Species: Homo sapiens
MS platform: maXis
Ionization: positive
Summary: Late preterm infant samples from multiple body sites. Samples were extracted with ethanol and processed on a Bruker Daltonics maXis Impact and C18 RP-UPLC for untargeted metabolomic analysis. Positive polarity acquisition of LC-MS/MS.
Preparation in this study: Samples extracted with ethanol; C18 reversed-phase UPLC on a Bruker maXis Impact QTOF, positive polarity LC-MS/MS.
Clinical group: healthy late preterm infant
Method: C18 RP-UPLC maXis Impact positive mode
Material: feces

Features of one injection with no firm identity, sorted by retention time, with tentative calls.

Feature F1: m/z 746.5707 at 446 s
mz:89.0609 intensity:0.33 ann:C4H9O2+
mz:113.1341 intensity:0.07 ann:C8H17+
mz:131.0697 intensity:0.07 ann:C6H11O3+
mz:133.0873 intensity:1.00 ann:C6H13O3+
mz:134.0914 intensity:0.14
mz:177.1154 intensity:0.53
mz:183.2126 intensity:0.14 ann:C13H27+
mz:221.1396 intensity:0.15 ann:C10H21O5+
mz:227.2355 intensity:0.08 ann:C15H31O+
mz:271.2643 intensity:0.11 ann:C17H35O2+
mz:315.2927 intensity:0.14 ann:C19H39O3+
mz:547.3324 intensity:0.08 ann:C24H51O13+
mz:729.5417 intensity:0.25 ann:C37H77O13+
mz:730.5541 intensity:0.11
mz:746.5659 intensity:0.56 ann:precursor
Call: Best ion formula, uncertain: C37H80NO13+. A better scan would help confirm this.

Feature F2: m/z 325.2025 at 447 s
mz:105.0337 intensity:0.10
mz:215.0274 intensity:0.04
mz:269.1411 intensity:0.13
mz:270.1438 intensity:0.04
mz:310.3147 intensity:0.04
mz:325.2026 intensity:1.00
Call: The ion is C16H30NaO5+. Another ion of the same compound would help confirm this.

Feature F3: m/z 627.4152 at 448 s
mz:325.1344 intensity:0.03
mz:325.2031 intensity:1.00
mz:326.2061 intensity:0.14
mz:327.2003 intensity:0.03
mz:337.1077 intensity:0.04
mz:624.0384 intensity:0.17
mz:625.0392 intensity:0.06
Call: Best ion formula, uncertain: C32H60NaO10+. A better scan would help confirm this.

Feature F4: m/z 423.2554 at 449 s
mz:134.9858 intensity:0.09 ann:C3H4O4P+
mz:152.9963 intensity:0.40 ann:C3H6O5P+
mz:162.9808 intensity:0.32 ann:C4H4O5P+
mz:180.9914 intensity:1.00 ann:C4H6O6P+
mz:181.9960 intensity:0.05
mz:199.0024 intensity:0.17
mz:237.0552 intensity:0.04
Call: Tentatively dibutyl 2-dibutoxyphosphorylbutanedioate, CCCCOC(=O)CC(C(=O)OCCCC)P(=O)(OCCCC)OCCCC (C20H39O7P, [M+H]+). A better scan would help confirm this.
Candidates for C20H39O7P [M+H]+, with the chance of each: 0.53 dibutyl 2-dibutoxyphosphorylbutanedioate, CCCCOC(=O)CC(C(=O)OCCCC)P(=O)(OCCCC)OCCCC | 0.47 none of these

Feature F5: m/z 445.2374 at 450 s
mz:159.0204 intensity:0.03
mz:177.0311 intensity:0.09
mz:179.0698 intensity:0.33
mz:180.0732 intensity:0.03
mz:197.0798 intensity:0.03
mz:231.0408 intensity:0.03
mz:259.0369 intensity:0.27 ann:C8H13NaO6P+
mz:277.0471 intensity:0.05 ann:C8H15NaO7P+
mz:287.1050 intensity:0.07 ann:C11H21NaO5P+
mz:289.1214 intensity:0.03
mz:315.1006 intensity:0.32 ann:C12H21NaO6P+
mz:316.1047 intensity:0.03
mz:333.1107 intensity:0.21 ann:C12H23NaO7P+
mz:334.1146 intensity:0.03
mz:343.1678 intensity:0.08
mz:344.1708 intensity:0.02
mz:345.1826 intensity:0.02
mz:371.1638 intensity:0.07 ann:C16H29NaO6P+
mz:389.1738 intensity:0.46 ann:C16H31NaO7P+
mz:390.1763 intensity:0.07
mz:443.3389 intensity:0.77
mz:445.2374 intensity:1.00 ann:precursor
Call: Best ion formula, uncertain: C20H39NaO7P+. A better scan would help confirm this.

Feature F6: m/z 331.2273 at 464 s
mz:91.0543 intensity:0.05 ann:C7H7+
mz:105.0350 intensity:0.26 ann:C7H5O+
mz:106.0364 intensity:0.03
mz:149.0612 intensity:1.00 ann:C9H9O2+
mz:150.0654 intensity:0.11
mz:151.9937 intensity:0.05
mz:157.0149 intensity:0.02
mz:162.0143 intensity:0.02
mz:185.0110 intensity:0.03
mz:243.0787 intensity:0.03
mz:264.0828 intensity:0.05
mz:281.0934 intensity:0.02
mz:331.2278 intensity:0.07 ann:precursor
Call: A weak lead: FA 18:3;O methyl ester, C19H32O3, [M+Na]+. Another ion of the same compound would help confirm this.

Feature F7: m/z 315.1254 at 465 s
mz:105.0343 intensity:0.33 ann:C7H5O+
mz:106.0390 intensity:0.03
mz:146.9986 intensity:0.03
mz:149.0611 intensity:1.00 ann:C9H9O2+
mz:150.0649 intensity:0.06
mz:165.0081 intensity:0.02
mz:189.0442 intensity:0.02
mz:197.0161 intensity:0.02
mz:215.0236 intensity:0.02
mz:284.1292 intensity:0.03
Call: [M+H]+ of C18H18O5; probably Diethylene glycol dibenzoate, O=C(OCCOCCOC(=O)c1ccccc1)c1ccccc1 or a near isomer.
Candidates for C18H18O5 [M+H]+, with the chance of each: 0.44 Diethylene glycol dibenzoate, O=C(OCCOCCOC(=O)c1ccccc1)c1ccccc1 | 0.56 none of these

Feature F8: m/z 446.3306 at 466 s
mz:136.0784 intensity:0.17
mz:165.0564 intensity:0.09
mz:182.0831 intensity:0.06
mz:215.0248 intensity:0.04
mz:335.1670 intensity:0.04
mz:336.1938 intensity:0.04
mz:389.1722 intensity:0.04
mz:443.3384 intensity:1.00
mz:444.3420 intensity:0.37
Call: Best ion formula, uncertain: C27H44NO4+. A better scan would help confirm this. Much of the strong signal is not assigned to this ion.

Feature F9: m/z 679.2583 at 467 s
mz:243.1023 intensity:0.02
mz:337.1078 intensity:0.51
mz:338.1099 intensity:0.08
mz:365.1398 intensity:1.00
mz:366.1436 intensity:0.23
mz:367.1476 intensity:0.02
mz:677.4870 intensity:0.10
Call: Ranked ion formulas (unconfirmed): C33H43O15+ 0.24. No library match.

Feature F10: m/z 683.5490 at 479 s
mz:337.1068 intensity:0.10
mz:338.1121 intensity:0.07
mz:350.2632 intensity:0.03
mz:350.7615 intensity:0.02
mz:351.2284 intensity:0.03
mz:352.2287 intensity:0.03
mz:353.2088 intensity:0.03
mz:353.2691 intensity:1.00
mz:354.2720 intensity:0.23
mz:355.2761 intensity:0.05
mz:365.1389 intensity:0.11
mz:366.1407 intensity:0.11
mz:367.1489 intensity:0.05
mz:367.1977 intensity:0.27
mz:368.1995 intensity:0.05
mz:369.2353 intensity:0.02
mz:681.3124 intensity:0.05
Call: The ion is C38H76NaO8+. A better scan would help confirm this.

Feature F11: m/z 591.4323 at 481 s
mz:393.3526 intensity:0.03
mz:411.3663 intensity:1.00 ann:C29H47O+
mz:412.3688 intensity:0.34
mz:413.3743 intensity:0.05
mz:429.3749 intensity:0.03
mz:589.4322 intensity:0.21
mz:591.4366 intensity:0.03
Call: C35H59O7+; most likely C35H58O7 as [M+H]+. No structure assigned. A better scan would help confirm this.
Candidates for C35H58O7 [M+H]+, with the chance of each: 0.38 CCC(CCC(C)C1CCC2C3C(=O)C=C4CC(OC5OC(CO)C(O)C(O)C5O)CCC4(C)C3CCC12C)C(C)C | 0.62 none of these

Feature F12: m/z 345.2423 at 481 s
mz:95.0511 intensity:0.04 ann:C6H7O+
mz:105.0339 intensity:0.88 ann:C7H5O+
mz:106.0381 intensity:0.07
mz:110.9774 intensity:0.04
mz:163.0764 intensity:0.74 ann:C10H11O2+
mz:164.0793 intensity:0.08
mz:181.0510 intensity:0.06
mz:189.0435 intensity:0.07
mz:201.0431 intensity:0.05
mz:211.0655 intensity:0.05
mz:229.0767 intensity:0.06
mz:263.0983 intensity:0.04
mz:343.1978 intensity:1.00
mz:345.2436 intensity:0.29 ann:precursor
Call: Best ion formula, uncertain: C20H34NaO3+. Another ion of the same compound would help confirm this.

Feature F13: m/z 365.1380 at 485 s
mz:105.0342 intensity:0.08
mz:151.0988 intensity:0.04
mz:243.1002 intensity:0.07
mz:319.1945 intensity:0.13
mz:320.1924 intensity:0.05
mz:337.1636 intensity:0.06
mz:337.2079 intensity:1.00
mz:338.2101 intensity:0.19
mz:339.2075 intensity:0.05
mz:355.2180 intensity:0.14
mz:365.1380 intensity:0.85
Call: The ion is C20H22NaO5+. A better scan would help confirm this. Much of the strong signal is not assigned to this ion.

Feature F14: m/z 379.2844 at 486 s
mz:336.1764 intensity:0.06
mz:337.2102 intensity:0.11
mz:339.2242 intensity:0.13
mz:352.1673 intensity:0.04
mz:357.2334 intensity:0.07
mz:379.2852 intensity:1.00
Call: Best ion formula, uncertain: C23H39O4+. A better scan would help confirm this.

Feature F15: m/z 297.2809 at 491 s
mz:67.0555 intensity:0.18 ann:C5H7+
mz:69.0717 intensity:0.33 ann:C5H9+
mz:79.0552 intensity:0.38 ann:C6H7+
mz:81.0711 intensity:0.42 ann:C6H9+
mz:83.0865 intensity:0.56 ann:C6H11+
mz:93.0707 intensity:0.64 ann:C7H9+
mz:95.0867 intensity:0.75 ann:C7H11+
mz:97.0656 intensity:0.58 ann:C6H9O+
mz:97.1015 intensity:0.67 ann:C7H13+
mz:107.0864 intensity:0.71 ann:C8H11+
mz:109.1020 intensity:0.41 ann:C8H13+
mz:111.0810 intensity:0.29 ann:C7H11O+
mz:111.1180 intensity:0.21 ann:C8H15+
mz:121.1019 intensity:0.68 ann:C9H13+
mz:125.0969 intensity:0.23 ann:C8H13O+
mz:135.1181 intensity:1.00 ann:C10H15+
mz:139.1124 intensity:0.23 ann:C9H15O+
mz:149.1334 intensity:0.67 ann:C11H17+
mz:163.1495 intensity:0.31 ann:C12H19+
mz:177.1629 intensity:0.13
mz:247.2442 intensity:0.25 ann:C18H31+
mz:265.2534 intensity:0.17 ann:C18H33O+
Call: Probably FA 18:1 methyl ester, C19H36O2, as [M+H]+.

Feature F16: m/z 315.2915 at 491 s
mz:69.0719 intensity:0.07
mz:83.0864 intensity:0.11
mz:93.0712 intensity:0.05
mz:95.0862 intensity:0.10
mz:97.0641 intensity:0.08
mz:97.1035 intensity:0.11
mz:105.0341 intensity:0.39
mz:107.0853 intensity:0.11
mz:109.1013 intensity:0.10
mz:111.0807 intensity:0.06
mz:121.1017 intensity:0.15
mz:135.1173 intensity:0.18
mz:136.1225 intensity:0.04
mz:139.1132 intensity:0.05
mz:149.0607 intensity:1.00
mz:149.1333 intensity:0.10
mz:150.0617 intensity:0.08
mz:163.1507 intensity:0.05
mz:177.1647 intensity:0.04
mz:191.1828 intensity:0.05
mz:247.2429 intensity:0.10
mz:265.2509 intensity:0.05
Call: Best ion formula, uncertain: C19H39O3+. Another ion of the same compound would help confirm this.

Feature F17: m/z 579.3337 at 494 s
mz:152.9966 intensity:0.09 ann:C3H6O5P+
mz:162.9805 intensity:0.07 ann:C4H4O5P+
mz:180.9906 intensity:0.52 ann:C4H6O6P+
mz:188.9984 intensity:0.04
mz:191.0110 intensity:0.04
mz:199.0015 intensity:0.13
mz:216.9903 intensity:0.09 ann:C7H6O6P+
mz:219.0060 intensity:0.08 ann:C7H8O6P+
mz:235.0010 intensity:0.41
mz:237.0556 intensity:0.07
mz:244.9858 intensity:0.22 ann:C8H6O7P+
mz:262.9974 intensity:1.00
mz:264.0014 intensity:0.09
mz:281.0062 intensity:0.04
mz:291.0626 intensity:0.05 ann:C11H16O7P+
mz:293.1129 intensity:0.03
mz:309.2809 intensity:0.05 ann:C20H37O2+
mz:319.0591 intensity:0.16
mz:337.1065 intensity:0.04
mz:375.1221 intensity:0.04
mz:393.1336 intensity:0.05 ann:C16H26O9P+
mz:449.1974 intensity:0.08 ann:C20H34O9P+
Call: C28H52O10P+; most likely C28H51O10P as [M+H]+. No structure assigned. A better scan would help confirm this.
Candidates for C28H51O10P [M+H]+, with the chance of each: 0.13 CCCCOC(=O)CC(C(=O)OCCCC)P(=O)(OCCCC)C(CC(=O)OCCCC)C(=O)OCCCC (in silico) | 0.87 none of these

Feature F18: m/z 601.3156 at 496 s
mz:177.0298 intensity:0.04
mz:179.0686 intensity:0.12 ann:C8H12NaO3+
mz:259.0357 intensity:0.18
mz:315.0987 intensity:0.40
mz:316.1038 intensity:0.07
mz:337.2063 intensity:0.06
mz:338.2113 intensity:0.02
mz:355.2226 intensity:0.02
mz:397.1042 intensity:0.02
mz:427.1873 intensity:0.02 ann:C19H33NaO7P+
mz:443.1837 intensity:0.04 ann:C19H33NaO8P+
mz:445.1947 intensity:0.02 ann:C19H35NaO8P+
mz:471.1774 intensity:0.09 ann:C20H33NaO9P+
mz:472.1851 intensity:0.03
mz:499.2466 intensity:0.12
mz:500.2487 intensity:0.03
mz:501.2581 intensity:0.04
mz:527.2411 intensity:0.18 ann:C24H41NaO9P+
mz:528.2441 intensity:0.06
mz:545.2521 intensity:0.20 ann:C24H43NaO10P+
mz:546.2561 intensity:0.05
mz:601.3152 intensity:1.00 ann:precursor
Call: C28H51NaO10P+; most likely C28H51O10P as [M+Na]+. No structure assigned. A better scan would help confirm this.

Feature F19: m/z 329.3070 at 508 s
mz:81.0719 intensity:0.27 ann:C6H9+
mz:83.0870 intensity:0.48 ann:C6H11+
mz:93.0705 intensity:0.34 ann:C7H9+
mz:95.0861 intensity:0.42 ann:C7H11+
mz:97.0653 intensity:0.38 ann:C6H9O+
mz:97.1015 intensity:0.38 ann:C7H13+
mz:105.0354 intensity:0.19
mz:107.0867 intensity:0.37 ann:C8H11+
mz:109.1020 intensity:0.35 ann:C8H13+
mz:111.0817 intensity:0.16 ann:C7H11O+
mz:111.1174 intensity:0.27 ann:C8H15+
mz:121.1021 intensity:0.71 ann:C9H13+
mz:125.0972 intensity:0.25 ann:C8H13O+
mz:135.1176 intensity:1.00 ann:C10H15+
mz:139.1118 intensity:0.21 ann:C9H15O+
mz:149.0608 intensity:0.61
mz:149.1336 intensity:0.57 ann:C11H17+
mz:153.1282 intensity:0.15 ann:C10H17O+
mz:163.1487 intensity:0.35 ann:C12H19+
mz:177.1646 intensity:0.23 ann:C13H21+
mz:247.2439 intensity:0.71 ann:C18H31+
mz:265.2538 intensity:0.29 ann:C18H33O+
Call: Tentatively ethyl 9-hydroxyoctadecanoate, CCCCCCCCCC(O)CCCCCCCC(=O)OCC or a related isomer (C20H40O3, [M+H]+).
Candidates for C20H40O3 [M+H]+, with the chance of each: 0.07 ethyl 18-hydroxyoctadecanoate, CCOC(=O)CCCCCCCCCCCCCCCCCO | 0.05 ethyl 12-hydroxyoctadecanoate, CCCCCCC(O)CCCCCCCCCCC(=O)OCC | 0.03 ethyl 10-hydroxyoctadecanoate, CCCCCCCCC(O)CCCCCCCCC(=O)OCC | 0.03 ethyl 9-hydroxyoctadecanoate, CCCCCCCCCC(O)CCCCCCCC(=O)OCC | 0.82 none of these

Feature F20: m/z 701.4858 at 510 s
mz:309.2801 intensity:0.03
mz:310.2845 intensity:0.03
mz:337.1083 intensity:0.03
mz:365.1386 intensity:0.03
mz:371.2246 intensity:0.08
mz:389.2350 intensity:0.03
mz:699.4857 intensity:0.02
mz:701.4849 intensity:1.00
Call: Tentatively CCCCCCCCC=CCCCCCCCC(=O)OCCOCCOCCOCCOCCOCCOCCOCCOCCO or a related isomer (C36H70O11, [M+Na]+). A better scan would help confirm this.
Candidates for C36H70O11 [M+Na]+, with the chance of each: 0.55 CCCCCCCCC=CCCCCCCCC(=O)OCCOCCOCCOCCOCCOCCOCCOCCOCCO | 0.45 none of these

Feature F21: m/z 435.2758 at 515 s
mz:193.0136 intensity:1.00 ann:C9H5O5+
mz:194.0168 intensity:0.17
mz:211.0241 intensity:0.14 ann:C9H7O6+
mz:305.1384 intensity:0.70 ann:C17H21O5+
mz:306.1409 intensity:0.10
mz:309.2821 intensity:0.05
mz:323.1500 intensity:0.11 ann:C17H23O6+
mz:324.1585 intensity:0.05
Call: C25H39O6+; most likely C25H38O6 as [M+H]+. No structure assigned. Class: Benzene and substituted derivatives. A better scan would help confirm this.
Candidates for C25H38O6 [M+H]+, with the chance of each: 0.08 2,5-bis(2-ethylhexoxycarbonyl)benzoic acid, CCCCC(CC)COC(=O)c1ccc(C(=O)OCC(CC)CCCC)c(C(=O)O)c1 | 0.05 2,4-Di-(2-ethylhexyl) trimellitate, CCCCC(CC)COC(=O)c1ccc(C(=O)O)c(C(=O)OCC(CC)CCCC)c1 | 0.04 3,4-bis(2-ethylhexoxycarbonyl)benzoic acid, CCCCC(CC)COC(=O)c1ccc(C(=O)O)cc1C(=O)OCC(CC)CCCC | 0.03 2,5-bis(octoxycarbonyl)benzoic acid, CCCCCCCCOC(=O)c1ccc(C(=O)OCCCCCCCC)c(C(=O)O)c1 | 0.80 none of these

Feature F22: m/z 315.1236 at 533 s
mz:88.0773 intensity:0.05
mz:105.0338 intensity:0.35 ann:C7H5O+
mz:149.0603 intensity:1.00 ann:C9H9O2+
mz:150.0636 intensity:0.07
mz:312.3283 intensity:0.13
mz:313.3309 intensity:0.21
Call: [M+H]+ of C18H18O5; probably Diethylene glycol dibenzoate, O=C(OCCOCCOC(=O)c1ccccc1)c1ccccc1 or a near isomer.
Candidates for C18H18O5 [M+H]+, with the chance of each: 0.41 Diethylene glycol dibenzoate, O=C(OCCOCCOC(=O)c1ccccc1)c1ccccc1 | 0.59 none of these
